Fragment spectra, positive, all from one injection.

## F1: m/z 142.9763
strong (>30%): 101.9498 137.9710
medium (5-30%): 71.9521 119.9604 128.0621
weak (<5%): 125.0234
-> Reads as inorganic or metal-containing ion. Confidence 0.80. Eluted at 9.6 min.

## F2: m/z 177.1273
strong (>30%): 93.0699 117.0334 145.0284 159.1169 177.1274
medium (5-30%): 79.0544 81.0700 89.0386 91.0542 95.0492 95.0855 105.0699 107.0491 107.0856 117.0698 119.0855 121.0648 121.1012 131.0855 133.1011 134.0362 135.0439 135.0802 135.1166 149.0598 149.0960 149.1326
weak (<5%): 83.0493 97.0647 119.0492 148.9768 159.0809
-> Composition C12H17O+; not identified further. Confidence 1.00. Eluted at 9.7 min.
Peaks:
79.0544 C6H7+ loss of C6H10O
81.0700 C6H9+ loss of C6H8O
89.0386 C7H5+ loss of C5H12O
91.0542 C7H7+ loss of C5H10O
93.0699 C7H9+ loss of C5H8O
95.0492 C6H7O+ loss of C6H10
95.0855 C7H11+ loss of C5H6O
97.0647 C6H9O+ loss of C6H8
105.0699 C8H9+ loss of C4H8O
107.0491 C7H7O+ loss of C5H10
107.0856 C8H11+ loss of C4H6O
117.0698 C9H9+ loss of C3H8O
119.0492 C8H7O+ loss of C4H10
119.0855 C9H11+ loss of C3H6O
121.0648 C8H9O+ loss of C4H8
121.1012 C9H13+ loss of C3H4O
131.0855 C10H11+ loss of C2H6O
133.1011 C10H13+ loss of C2H4O
135.0802 C9H11O+ loss of C3H6
135.1166 C10H15+ loss of C2H2O
149.0960 C10H13O+ loss of C2H4
149.1326 C11H17+ loss of CO
159.1169 C12H15+ loss of H2O
177.1274 C12H17O+ (precursor)

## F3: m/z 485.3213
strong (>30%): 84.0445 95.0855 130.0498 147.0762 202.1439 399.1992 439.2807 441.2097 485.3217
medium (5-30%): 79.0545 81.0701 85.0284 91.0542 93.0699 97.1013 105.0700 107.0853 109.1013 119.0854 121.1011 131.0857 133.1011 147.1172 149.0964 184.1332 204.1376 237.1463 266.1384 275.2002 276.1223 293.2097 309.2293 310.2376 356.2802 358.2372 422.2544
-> Tentative composition C25H45N2O7+. This ion alone may not settle the call. Confidence 0.51. Eluted at 9.7 min.
Peaks:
79.0545 C6H7+
81.0701 C6H9+
84.0445 C4H6NO+
85.0284 C4H5O2+
91.0542 C7H7+
93.0699 C7H9+
95.0855 C7H11+
97.1013 C7H13+
105.0700 C8H9+
107.0853 C8H11+
109.1013 C8H13+
119.0854 C9H11+
121.1011 C9H13+
130.0498 C5H8NO3+
131.0857 C10H11+
133.1011 C10H13+
147.0762 C5H11N2O3+
147.1172 C11H15+
149.0964 C10H13O+
184.1332 C10H18NO2+
202.1439 C10H20NO3+
204.1376 C13H18NO+
266.1384 C14H20NO4+
275.2002 C18H27O2+
309.2293 C18H31NO3+•
310.2376 C18H32NO3+
356.2802 C20H38NO4+
358.2372 C22H32NO3+
422.2544 C23H36NO6+ loss of C2H9NO
439.2807 C23H39N2O6+ loss of C2H6O
485.3217 C25H45N2O7+ (precursor)

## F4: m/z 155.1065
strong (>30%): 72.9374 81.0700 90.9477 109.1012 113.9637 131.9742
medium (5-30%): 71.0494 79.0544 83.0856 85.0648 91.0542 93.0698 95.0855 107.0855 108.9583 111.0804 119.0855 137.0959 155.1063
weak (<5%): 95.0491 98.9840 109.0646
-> Likely formula C9H14O2 ([M+H]+, ion C9H15O2+). Much of the strong signal is not assigned to this ion. Eluted at 9.8 min.

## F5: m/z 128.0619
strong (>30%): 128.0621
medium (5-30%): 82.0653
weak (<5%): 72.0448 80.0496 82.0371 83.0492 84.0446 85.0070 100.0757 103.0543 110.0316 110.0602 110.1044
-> No annotation. Eluted at 9.8 min.

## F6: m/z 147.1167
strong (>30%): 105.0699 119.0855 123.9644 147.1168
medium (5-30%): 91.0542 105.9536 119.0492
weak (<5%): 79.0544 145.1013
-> Tentative composition C11H15+. Confidence 0.89. Eluted at 9.9 min.
Peaks:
91.0542 C7H7+ loss of C4H8
105.0699 C8H9+ loss of C3H6
119.0855 C9H11+ loss of C2H4
147.1168 C11H15+ (precursor)

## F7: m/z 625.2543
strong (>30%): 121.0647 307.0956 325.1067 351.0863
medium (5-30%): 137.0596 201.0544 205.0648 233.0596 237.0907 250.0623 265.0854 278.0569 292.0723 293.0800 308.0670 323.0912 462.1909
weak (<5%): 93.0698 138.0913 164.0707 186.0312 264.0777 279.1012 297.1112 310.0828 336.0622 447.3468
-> Tentatively Grossamide or its isomer, COc1cc(C2Oc3c(OC)cc(C=CC(=O)NCCc4ccc(O)cc4)cc3C2C(=O)NCCc2ccc(O)cc2)ccc1O (C36H36N2O8, [M+H]+). Confidence 0.54. Eluted at 9.9 min.
Candidates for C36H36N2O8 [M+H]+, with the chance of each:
Grossamide or its isomer, COc1cc(C2Oc3c(OC)cc(C=CC(=O)NCCc4ccc(O)cc4)cc3C2C(=O)NCCc2ccc(O)cc2)ccc1O (0.54)
COc1cc(C=C(C(=O)NCCc2ccc(O)cc2)C(=Cc2ccc(O)c(OC)c2)C(=O)NCCc2ccc(O)cc2)ccc1O (0.03)
not listed (0.43)
Peaks:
121.0647 C8H9O+
137.0596 C8H9O2+
138.0913 C8H12NO+
164.0707 C9H10NO2+
201.0544 C12H9O3+
205.0648 C15H9O+
233.0596 C16H9O2+
237.0907 C16H13O2+
265.0854 C17H13O3+
292.0723 C18H12O4+•
293.0800 C18H13O4+
297.1112 C18H17O4+
307.0956 C19H15O4+
308.0670 C18H12O5+•
323.0912 C19H15O5+
325.1067 C19H17O5+
351.0863 C20H15O6+
462.1909 C27H28NO6+

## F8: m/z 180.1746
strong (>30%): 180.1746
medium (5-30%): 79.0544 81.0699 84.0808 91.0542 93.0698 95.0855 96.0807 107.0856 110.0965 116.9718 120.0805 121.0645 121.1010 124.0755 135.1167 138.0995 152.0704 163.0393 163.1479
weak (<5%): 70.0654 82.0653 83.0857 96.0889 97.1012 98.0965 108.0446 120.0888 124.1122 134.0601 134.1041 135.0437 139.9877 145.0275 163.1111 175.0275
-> Composition C12H22N+; not identified further. Possibly formed in the source. Confidence 1.00. Eluted at 10.0 min.
Peaks:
70.0654 C4H8N+
79.0544 C6H7+
81.0699 C6H9+ loss of C6H13N
82.0653 C5H8N+ loss of C7H14
83.0857 C6H11+ loss of C6H11N
84.0808 C5H10N+ loss of C7H12
91.0542 C7H7+ loss of C5H15N
93.0698 C7H9+ loss of C5H13N
95.0855 C7H11+ loss of C5H11N
96.0807 C6H10N+ loss of C6H12
97.1012 C7H13+ loss of C5H9N
98.0965 C6H12N+ loss of C6H10
107.0856 C8H11+ loss of C4H11N
110.0965 C7H12N+ loss of C5H10
121.1010 C9H13+ loss of C3H9N
124.1122 C8H14N+ loss of C4H8
135.1167 C10H15+ loss of C2H7N
163.1479 C12H19+ loss of NH3
180.1746 C12H22N+ (precursor)

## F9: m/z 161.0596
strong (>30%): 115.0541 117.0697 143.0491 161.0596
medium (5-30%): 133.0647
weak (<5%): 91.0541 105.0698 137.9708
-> Likely formula C10H8O2 ([M+H]+, ion C10H9O2+). Confidence 0.88. Eluted at 10.0 min.
Peaks:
91.0541 C7H7+ loss of C3H2O2
105.0698 C8H9+ loss of C2O2
115.0541 C9H7+ loss of CH2O2
117.0697 C9H9+ loss of CO2
133.0647 C9H9O+ loss of CO
143.0491 C10H7O+ loss of H2O
161.0596 C10H9O2+ (precursor)

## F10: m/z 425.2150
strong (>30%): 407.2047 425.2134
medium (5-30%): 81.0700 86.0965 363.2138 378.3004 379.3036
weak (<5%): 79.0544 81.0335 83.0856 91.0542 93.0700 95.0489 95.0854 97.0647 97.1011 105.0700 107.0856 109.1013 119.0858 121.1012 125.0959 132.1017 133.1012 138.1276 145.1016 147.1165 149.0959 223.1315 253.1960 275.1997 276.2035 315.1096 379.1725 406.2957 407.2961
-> Losses from the precursor: H2O to 407.2047. By mass alone: 149.0959 C10H13O+, 147.1165 C11H15+, 145.1016 C11H13+, 138.1276 C9H16N+, 133.1012 C10H13+, 132.1017 C6H14NO2+, 125.0959 C8H13O+, 121.1012 C9H13+, 119.0858 C9H11+, 109.1013 C8H13+, 107.0856 C8H11+, 105.0700 C8H9+, 97.1011 C7H13+, 97.0647 C6H9O+, 95.0854 C7H11+, 95.0489 C6H7O+, 93.0700 C7H9+, 91.0542 C7H7+, 86.0965 C5H12N+, 83.0856 C6H11+, 81.0700 C6H9+, 79.0544 C6H7+. Often a marker: 86.0965 (leucine or isoleucine immonium); isomers are possible. Eluted at 10.1 min.

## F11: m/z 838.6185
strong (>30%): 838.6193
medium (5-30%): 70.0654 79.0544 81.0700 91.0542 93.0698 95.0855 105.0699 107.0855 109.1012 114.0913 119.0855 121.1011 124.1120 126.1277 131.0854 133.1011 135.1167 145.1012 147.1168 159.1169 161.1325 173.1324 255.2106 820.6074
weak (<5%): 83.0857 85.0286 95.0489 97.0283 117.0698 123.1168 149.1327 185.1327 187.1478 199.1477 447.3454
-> Losses from the precursor: H2O to 820.6074. By mass alone: 173.1324 C13H17+, 161.1325 C12H17+, 159.1169 C12H15+, 149.1327 C11H17+, 147.1168 C11H15+, 145.1012 C11H13+, 135.1167 C10H15+, 133.1011 C10H13+, 131.0854 C10H11+, 126.1277 C8H16N+, 124.1120 C8H14N+, 123.1168 C9H15+, 121.1011 C9H13+, 119.0855 C9H11+, 117.0698 C9H9+, 114.0913 C6H12NO+, 109.1012 C8H13+, 107.0855 C8H11+, 105.0699 C8H9+, 97.0283 C5H5O2+, 95.0855 C7H11+, 95.0489 C6H7O+, 93.0698 C7H9+, 91.0542 C7H7+, 85.0286 C4H5O2+, 83.0857 C6H11+, 81.0700 C6H9+, 79.0544 C6H7+, 70.0654 C4H8N+. Often a marker: 91.0542 (benzyl or tropylium), 70.0654 (proline immonium); isomers are possible. Eluted at 10.2 min.

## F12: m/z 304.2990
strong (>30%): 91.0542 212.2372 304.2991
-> Benzododecinium, CCCCCCCCCCCC[N+](C)(C)Cc1ccccc1 or a close isomer (C21H38N, [M]+). Likely class: Benzene and substituted derivatives. Confidence 0.97. Eluted at 10.2 min.
Candidates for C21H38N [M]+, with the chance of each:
Benzododecinium, CCCCCCCCCCCC[N+](C)(C)Cc1ccccc1 (0.97)
not listed (0.03)
Peaks:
91.0542 C7H7+
212.2372 C14H30N+ loss of C7H8
304.2991 C21H38N+ (precursor)

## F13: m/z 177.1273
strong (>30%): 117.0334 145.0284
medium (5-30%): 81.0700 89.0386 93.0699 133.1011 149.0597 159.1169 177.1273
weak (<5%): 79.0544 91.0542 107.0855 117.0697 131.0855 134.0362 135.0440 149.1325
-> Composition C12H17O+; not identified further. Much of the strong signal is not assigned to this ion. Eluted at 10.3 min.

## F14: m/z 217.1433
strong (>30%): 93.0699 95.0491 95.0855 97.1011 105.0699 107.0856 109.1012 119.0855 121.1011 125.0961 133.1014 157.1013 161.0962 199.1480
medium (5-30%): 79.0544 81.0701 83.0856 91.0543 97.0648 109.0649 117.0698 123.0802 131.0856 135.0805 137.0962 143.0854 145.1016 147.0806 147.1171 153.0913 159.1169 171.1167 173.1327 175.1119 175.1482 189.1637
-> Likely formula C11H20O4 ([M+H]+, ion C11H21O4+). Confidence 0.84. Eluted at 10.3 min.
Peaks:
79.0544 C6H7+
81.0701 C6H9+
83.0856 C6H11+
91.0543 C7H7+
93.0699 C7H9+
95.0491 C6H7O+
95.0855 C7H11+
97.0648 C6H9O+
97.1011 C7H13+
105.0699 C8H9+
107.0856 C8H11+
109.0649 C7H9O+
109.1012 C8H13+
117.0698 C9H9+
119.0855 C9H11+ loss of C2H10O4
121.1011 C9H13+ loss of C2H8O4
123.0802 C8H11O+ loss of C3H10O3
125.0961 C8H13O+ loss of C3H8O3
131.0856 C10H11+ loss of CH10O4
133.1014 C10H13+ loss of CH8O4
135.0805 C9H11O+ loss of C2H10O3
137.0962 C9H13O+ loss of C2H8O3
145.1016 C11H13+ loss of H8O4
147.0806 C10H11O+ loss of CH10O3
153.0913 C9H13O2+ loss of C2H8O2

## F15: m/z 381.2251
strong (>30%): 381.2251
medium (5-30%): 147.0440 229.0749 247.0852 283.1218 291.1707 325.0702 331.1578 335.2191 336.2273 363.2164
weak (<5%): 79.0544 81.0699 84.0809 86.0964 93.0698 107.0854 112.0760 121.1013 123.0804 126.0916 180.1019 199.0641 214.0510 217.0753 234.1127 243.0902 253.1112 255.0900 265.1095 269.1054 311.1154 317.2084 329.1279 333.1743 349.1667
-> Losses from the precursor: CH2O2 to 335.2191, CH2O2 + H2O to 317.2084. By mass alone: 126.0916 C7H12NO+, 123.0804 C8H11O+, 121.1013 C9H13+, 112.0760 C6H10NO+, 107.0854 C8H11+, 93.0698 C7H9+, 86.0964 C5H12N+, 84.0809 C5H10N+, 81.0699 C6H9+, 79.0544 C6H7+. Often a marker: 84.0809 (lysine or pipecolate immonium); isomers are possible. Eluted at 10.4 min.

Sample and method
Organism or sample type: Solanum lycopersicum
Acquired on: Q Exactive
Study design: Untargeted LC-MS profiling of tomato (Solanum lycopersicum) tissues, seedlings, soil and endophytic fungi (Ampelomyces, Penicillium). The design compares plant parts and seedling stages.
Extract: methanol-water (1:1)
Method: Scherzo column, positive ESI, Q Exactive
Time: 48h
Material: Seedling
Dataset: Tomato Endophyte Positive Mode
